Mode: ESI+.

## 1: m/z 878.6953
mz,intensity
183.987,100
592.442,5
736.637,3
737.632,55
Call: Ion formula probably C52H97NO7P+. This scan alone may not settle the call. RT 57.7 min.

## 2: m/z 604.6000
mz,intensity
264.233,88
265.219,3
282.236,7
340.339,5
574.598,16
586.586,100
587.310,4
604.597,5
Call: A weak lead: Cer 40:1;O2, C40H79NO3, [M+H-H2O]+. RT 58.1 min.

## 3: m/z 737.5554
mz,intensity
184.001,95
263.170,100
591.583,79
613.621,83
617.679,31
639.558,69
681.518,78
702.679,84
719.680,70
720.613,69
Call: Ion formula probably C42H78N2O6P+. This scan alone may not settle the call. RT 57.4 min.

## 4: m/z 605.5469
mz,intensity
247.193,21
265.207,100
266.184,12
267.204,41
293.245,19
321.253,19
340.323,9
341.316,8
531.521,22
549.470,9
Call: Ion formula C39H73O4+; adduct and structure open. This scan alone may not settle the call. RT 56.6 min.

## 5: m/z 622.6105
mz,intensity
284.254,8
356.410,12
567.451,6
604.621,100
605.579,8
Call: Ion formula C40H80NO3+; adduct and structure open. This scan alone may not settle the call. RT 58.2 min.

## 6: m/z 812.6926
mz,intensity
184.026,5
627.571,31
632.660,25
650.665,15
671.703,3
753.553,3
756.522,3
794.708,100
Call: Ion formula probably C48H94NO8+. Much of the strong signal is not assigned to this ion. RT 58.1 min.

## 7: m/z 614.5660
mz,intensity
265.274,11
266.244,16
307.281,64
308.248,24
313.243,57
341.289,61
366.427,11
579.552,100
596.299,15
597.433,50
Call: Ion formula probably C37H76NO5+. This scan alone may not settle the call. RT 57.3 min.

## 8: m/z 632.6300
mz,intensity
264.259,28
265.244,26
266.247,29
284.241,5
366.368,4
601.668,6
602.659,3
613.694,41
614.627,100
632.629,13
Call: Ion formula probably C42H82NO2+. This scan alone may not settle the call. RT 57.4 min.

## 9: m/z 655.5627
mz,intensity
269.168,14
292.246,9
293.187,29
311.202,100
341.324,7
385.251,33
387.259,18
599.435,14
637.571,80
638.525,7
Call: Ion formula probably C43H75O4+. This scan alone may not settle the call. Much of the strong signal is not assigned to this ion. RT 56.4 min.

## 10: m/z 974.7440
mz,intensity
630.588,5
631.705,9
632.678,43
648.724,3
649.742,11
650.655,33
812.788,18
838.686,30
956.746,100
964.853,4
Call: Ion formula probably C54H104NO13+. RT 56.6 min.

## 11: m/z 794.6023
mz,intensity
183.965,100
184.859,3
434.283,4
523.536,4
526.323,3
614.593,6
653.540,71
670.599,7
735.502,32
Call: Ion formula probably C46H85NO7P+. RT 56.7 min.

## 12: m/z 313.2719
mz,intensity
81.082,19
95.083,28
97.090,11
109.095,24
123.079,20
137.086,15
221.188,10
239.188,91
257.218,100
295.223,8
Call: Ion formula C19H37O3+; adduct and structure open. This scan alone may not settle the call. Much of the strong signal is not assigned to this ion. RT 56.8 min.

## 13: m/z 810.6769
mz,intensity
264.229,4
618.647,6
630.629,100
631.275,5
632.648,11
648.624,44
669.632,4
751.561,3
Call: A weak lead: HexCer 42:2;O2, C48H91NO8, [M+H]+. Estimated probability 0.65. RT 57.0 min.
Annotated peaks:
m/z 648.624 C42H82NO3+

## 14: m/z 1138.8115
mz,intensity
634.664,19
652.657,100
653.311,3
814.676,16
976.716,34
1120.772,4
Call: Ion C60H116NO18+, likely [M+H]+ of C60H115NO18; structure open. Class: Sphingolipids. Estimated probability 0.71. RT 56.9 min.
Annotated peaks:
m/z 976.716 C57H100O12+•
m/z 814.676 C47H92NO9+
m/z 652.657 C42H86NO3+

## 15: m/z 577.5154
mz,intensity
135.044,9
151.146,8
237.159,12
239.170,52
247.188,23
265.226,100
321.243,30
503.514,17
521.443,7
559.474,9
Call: Ion formula C37H69O4+; adduct and structure open. This scan alone may not settle the call. RT 57.9 min.

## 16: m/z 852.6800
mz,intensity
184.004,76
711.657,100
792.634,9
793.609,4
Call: Ion formula probably C50H95NO7P+. This scan alone may not settle the call. RT 58.1 min.

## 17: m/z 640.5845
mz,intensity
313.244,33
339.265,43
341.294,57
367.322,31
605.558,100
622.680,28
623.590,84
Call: Ion formula probably C39H78NO5+. Much of the strong signal is not assigned to this ion. RT 56.9 min.

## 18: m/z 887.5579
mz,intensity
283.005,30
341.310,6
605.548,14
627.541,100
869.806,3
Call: Ion formula probably C47H84O13P+. RT 58.0 min.

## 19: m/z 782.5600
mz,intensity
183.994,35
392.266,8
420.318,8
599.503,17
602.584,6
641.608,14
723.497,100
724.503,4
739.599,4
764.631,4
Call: Ion formula probably C42H82NNaO8P+. RT 57.8 min.

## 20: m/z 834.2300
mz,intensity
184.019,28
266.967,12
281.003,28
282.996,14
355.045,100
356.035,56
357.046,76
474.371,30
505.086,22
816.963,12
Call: Likely siloxane background ion. This scan alone may not settle the call. Estimated probability 0.89. RT 58.0 min.

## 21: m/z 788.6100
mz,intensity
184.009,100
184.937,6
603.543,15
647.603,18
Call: Ion formula probably C44H87NO8P+. RT 56.8 min.

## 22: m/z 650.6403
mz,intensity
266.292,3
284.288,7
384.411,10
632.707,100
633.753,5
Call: Ion formula probably C42H84NO3+. This scan alone may not settle the call. RT 58.4 min.

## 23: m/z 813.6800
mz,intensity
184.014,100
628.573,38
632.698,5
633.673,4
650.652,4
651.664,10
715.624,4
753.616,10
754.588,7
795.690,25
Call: A weak lead: SM 42:2;O2, C47H93N2O6P, [M+H]+. Estimated probability 0.60. RT 56.8 min.
Annotated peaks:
m/z 628.573 C38H79NO3P+
m/z 184.014 C7H7NO3P+

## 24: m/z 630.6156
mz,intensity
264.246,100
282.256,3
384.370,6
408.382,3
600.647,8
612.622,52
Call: Ion formula probably C42H80NO2+. This scan alone may not settle the call. RT 57.3 min.

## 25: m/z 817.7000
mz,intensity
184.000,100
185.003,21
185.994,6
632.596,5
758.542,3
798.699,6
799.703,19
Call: A weak lead: SM 42:1;O2, C47H95N2O6P, [M+H]+. The selected precursor is its M+2 isotope peak. Estimated probability 0.61. RT 57.8 min.

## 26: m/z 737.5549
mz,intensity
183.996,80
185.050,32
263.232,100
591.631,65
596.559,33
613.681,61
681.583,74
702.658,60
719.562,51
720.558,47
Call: Ion formula probably C42H78N2O6P+. This scan alone may not settle the call. RT 58.4 min.

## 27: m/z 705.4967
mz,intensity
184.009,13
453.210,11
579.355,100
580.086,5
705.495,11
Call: Ion formula probably C45H70O4P+. Estimated probability 0.71. RT 57.6 min.
Chance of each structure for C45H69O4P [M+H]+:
0.30 tris(2-nonylphenyl) phosphate, CCCCCCCCCc1ccccc1OP(=O)(Oc1ccccc1CCCCCCCCC)Oc1ccccc1CCCCCCCCC
0.03 tris(4-nonylphenyl) phosphate, CCCCCCCCCc1ccc(OP(=O)(Oc2ccc(CCCCCCCCC)cc2)Oc2ccc(CCCCCCCCC)cc2)cc1
0.67 something else
Annotated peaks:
m/z 705.495 C45H70O4P+ (precursor)
m/z 579.355 C36H52O4P+

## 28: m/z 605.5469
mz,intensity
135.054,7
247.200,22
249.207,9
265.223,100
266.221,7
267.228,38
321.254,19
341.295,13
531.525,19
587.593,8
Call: Ion formula C39H73O4+; adduct and structure open. This scan alone may not settle the call. RT 57.6 min.

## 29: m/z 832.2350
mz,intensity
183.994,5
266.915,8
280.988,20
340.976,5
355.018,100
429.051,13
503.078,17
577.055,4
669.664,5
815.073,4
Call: Likely siloxane background ion. This scan alone may not settle the call. Estimated probability 0.93. RT 58.0 min.

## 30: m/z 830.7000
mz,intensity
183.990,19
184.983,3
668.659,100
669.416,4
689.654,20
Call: Ion formula probably C48H96NO9+. This scan alone may not settle the call. RT 58.1 min.

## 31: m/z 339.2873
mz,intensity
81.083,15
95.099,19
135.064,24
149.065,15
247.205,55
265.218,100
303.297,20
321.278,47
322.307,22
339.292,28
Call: Ion formula probably C21H39O3+. Much of the strong signal is not assigned to this ion. RT 57.0 min.

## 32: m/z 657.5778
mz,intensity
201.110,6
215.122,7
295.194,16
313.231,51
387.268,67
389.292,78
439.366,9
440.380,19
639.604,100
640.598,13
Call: Ion formula C43H77O4+; adduct and structure open. This scan alone may not settle the call. Much of the strong signal is not assigned to this ion. RT 57.5 min.

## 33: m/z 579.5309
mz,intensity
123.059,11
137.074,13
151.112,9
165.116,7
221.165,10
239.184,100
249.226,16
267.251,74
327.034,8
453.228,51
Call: Ion formula C37H71O4+; adduct and structure open. This scan alone may not settle the call. RT 57.2 min.

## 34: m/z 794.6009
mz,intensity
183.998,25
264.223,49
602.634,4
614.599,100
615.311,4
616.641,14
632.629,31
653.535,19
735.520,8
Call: Ion C46H85NO7P+, likely [M+H]+ of C46H84NO7P; structure open. Class: Glycerophospholipids. This scan alone may not settle the call. Estimated probability 0.78. RT 57.9 min.
Annotated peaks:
m/z 632.629 C42H82NO2+

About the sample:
Sample origin: Homo sapiens
Acquired on: LTQ Orbitrap Velos
Preparation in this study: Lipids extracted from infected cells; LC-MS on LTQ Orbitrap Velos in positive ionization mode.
Material: cells
Dose: MOI 5
Time: 48 h post-infection
Strain: 2B4
Method: lipidomics, positive ionization, LTQ Orbitrap Velos
Treatment: mock infection
Data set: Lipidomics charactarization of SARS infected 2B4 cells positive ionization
Tags: proteomics
